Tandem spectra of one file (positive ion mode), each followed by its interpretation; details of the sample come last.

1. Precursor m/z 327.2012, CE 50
strong (>30%): 89.060 [C4H9O2+]
medium (5-30%): 72.081 206.012 224.023 242.033
weak (<5%): 57.070 67.054 69.070 71.085 73.064 81.070 85.028 87.044 [C4H7O2+] 90.063 90.091 95.085 116.002 133.086 164.986 179.997 182.996 188.002 198.007
Result: [M+H]+ of C14H30O8; best candidate, uncertain: heptaethylene glycol, OCCOCCOCCOCCOCCOCCOCCO. Estimated probability 0.54.
Ranked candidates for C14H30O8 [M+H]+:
  heptaethylene glycol, OCCOCCOCCOCCOCCOCCOCCO (0.54)
  not listed (0.46)

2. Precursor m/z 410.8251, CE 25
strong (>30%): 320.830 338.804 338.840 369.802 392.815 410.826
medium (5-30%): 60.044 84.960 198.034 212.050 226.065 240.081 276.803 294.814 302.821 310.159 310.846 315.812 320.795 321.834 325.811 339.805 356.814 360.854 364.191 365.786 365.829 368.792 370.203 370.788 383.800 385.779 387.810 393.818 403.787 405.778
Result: Reads as inorganic or metal-containing ion. Estimated probability 0.80.

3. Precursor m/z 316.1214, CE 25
strong (>30%): 316.121 [precursor]
medium (5-30%): 236.165 [C14H22NO2+ (SO3 lost)] 298.111 [C14H20NO4S+ (H2O lost)]
weak (<5%): 60.081 [C3H10N+] 70.065 [C4H8N+] 71.086 [C5H11+] 72.081 [C4H10N+] 74.060 [C3H8NO+] 84.081 [C5H10N+] 85.029 [C4H5O2+] 86.097 [C5H12N+] 95.086 [C7H11+] 102.091 [C5H12NO+] 105.034 [C7H5O+] 109.101 [C8H13+] 113.096 [C7H13O+] 122.060 [C7H8NO+] 129.066 130.050 [C5H8NO3+] 130.086 [C6H12NO2+] 135.919 149.023 [C8H5O3+] 150.058 [C5H12NO2S+] 155.070 [C8H11O3+] 157.134 159.092 173.117 [C9H17O3+] 185.949 187.112 [C13H15O+] 188.071 [C11H10NO2+] 218.154 [C14H20NO+ (H2O4S lost)] 225.993 252.970 257.138 [C13H21O5+ (CHNS lost)] 270.980 299.115
Result: Tentative composition C14H22NO5S+. Estimated probability 0.62.
Ranked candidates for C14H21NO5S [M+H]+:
  CNCC1CCCCC1(O)c1cccc(OS(=O)(=O)O)c1 (0.38)
  not listed (0.62)

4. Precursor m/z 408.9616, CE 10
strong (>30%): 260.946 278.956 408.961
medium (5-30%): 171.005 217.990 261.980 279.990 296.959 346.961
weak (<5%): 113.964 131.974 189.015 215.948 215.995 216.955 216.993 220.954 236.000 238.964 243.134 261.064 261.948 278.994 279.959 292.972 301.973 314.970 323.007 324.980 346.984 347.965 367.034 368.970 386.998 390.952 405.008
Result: Reads as inorganic or metal-containing ion. Estimated probability 0.65.

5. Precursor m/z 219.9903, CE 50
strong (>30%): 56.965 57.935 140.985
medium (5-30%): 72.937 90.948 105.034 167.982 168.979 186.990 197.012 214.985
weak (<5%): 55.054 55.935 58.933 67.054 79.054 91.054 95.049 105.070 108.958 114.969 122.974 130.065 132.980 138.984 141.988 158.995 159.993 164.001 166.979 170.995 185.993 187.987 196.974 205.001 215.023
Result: Reads as inorganic or metal-containing ion. This scan alone may not settle the call. Estimated probability 0.78.

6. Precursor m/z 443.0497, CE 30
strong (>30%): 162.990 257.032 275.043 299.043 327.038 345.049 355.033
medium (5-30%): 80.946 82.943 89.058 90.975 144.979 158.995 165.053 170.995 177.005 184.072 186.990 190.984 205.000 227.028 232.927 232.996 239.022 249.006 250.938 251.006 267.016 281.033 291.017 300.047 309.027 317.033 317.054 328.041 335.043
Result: Reads as metal adduct ion. This scan alone may not settle the call. Estimated probability 0.74.

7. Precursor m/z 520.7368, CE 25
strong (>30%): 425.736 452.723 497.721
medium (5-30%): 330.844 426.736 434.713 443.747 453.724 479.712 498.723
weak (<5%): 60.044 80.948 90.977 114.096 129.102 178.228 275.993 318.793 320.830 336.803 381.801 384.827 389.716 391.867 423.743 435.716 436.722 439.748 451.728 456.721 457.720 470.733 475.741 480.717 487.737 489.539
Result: Reads as inorganic or metal-containing ion. Estimated probability 0.80.

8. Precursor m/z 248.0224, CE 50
strong (>30%): 56.964 84.959 108.044 [C6H6NO+] 126.055 [C6H8NO2+]
medium (5-30%): 55.934 80.049 [C5H6N+] 84.044 [C4H6NO+] 91.054 [C7H7+] 96.044 [C5H6NO+] 97.052 98.975 [H3O4S+] 102.970 114.971 116.986 120.980 125.047 [C6H7NO2+•] 132.982 134.996 164.916 168.065 [C8H10NO3+ (SO3 lost)] 182.926 182.997 [C4H7O6S+ (C4H3N lost)] 196.932 201.943
weak (<5%): 55.054 [C4H7+] 67.054 [C5H7+] 79.054 90.947 93.070 109.028 [C6H5O2+] 117.971 166.866 182.955 183.932 192.911 201.007
Result: Tentative composition C8H10NO6S+. Estimated probability 0.74.
Ranked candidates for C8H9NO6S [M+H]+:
  4-(acetylamino)-3-hydroxyphenyl hydrogen sulfate, CC(=O)Nc1ccc(OS(=O)(=O)O)cc1O (0.10)
  (5-acetamido-2-hydroxyphenyl) hydrogen sulfate, CC(=O)Nc1ccc(O)c(OS(=O)(=O)O)c1 (0.05)
  (3-acetamido-2-hydroxyphenyl) hydrogen sulfate, CC(=O)Nc1cccc(OS(=O)(=O)O)c1O (0.04)
  not listed (0.81)

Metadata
Source given for the study: Homo sapiens
Project: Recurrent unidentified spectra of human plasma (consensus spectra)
